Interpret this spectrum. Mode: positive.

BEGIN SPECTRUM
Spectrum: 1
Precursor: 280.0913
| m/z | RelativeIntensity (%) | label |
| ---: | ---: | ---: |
| 221.018 | 100 | C5H11NaO6P+ (C3H9N lost) |
| 280.093 | 80 | precursor |
| 164.928 | 33 |  |
| 98.920 | 25 |  |
| 104.108 | 17 | C5H14NO+ |
| 174.051 | 13 |  |
| 186.911 | 13 |  |
| 222.021 | 12 |  |
| 163.990 | 10 |  |
| 265.009 | 10 |  |
| 142.950 | 10 |  |
| 203.049 | 10 |  |
| 146.980 | 9 | C2H5NaO4P+ |
| 102.033 | 9 |  |
| 182.907 | 9 |  |
| 244.864 | 9 |  |
| 224.032 | 9 | C4H12NNaO6P+ (C4H8 lost) |
| 151.000 | 8 |  |
| 105.111 | 8 |  |
| 180.907 | 7 |  |
| 232.908 | 6 |  |
| 264.110 | 6 |  |
| 238.017 | 5 |  |
| 221.228 | 5 |  |
| 246.086 | 5 |  |
END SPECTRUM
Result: [M+Na]+ of C8H20NO6P; a weak lead is Glycero-3-phosphocholine, C[N+](C)(C)CCOP(=O)([O-])OCC(O)CO or something close to it. Retention time: 0.3 min.
Chance of each structure for C8H20NO6P [M+Na]+: Glycero-3-phosphocholine, C[N+](C)(C)CCOP(=O)([O-])OCC(O)CO 0.39; other 0.61

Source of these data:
Sample origin: Streptococcus pneumoniae
Acquired on: maXis
Sample: material: biofilm extract
Title: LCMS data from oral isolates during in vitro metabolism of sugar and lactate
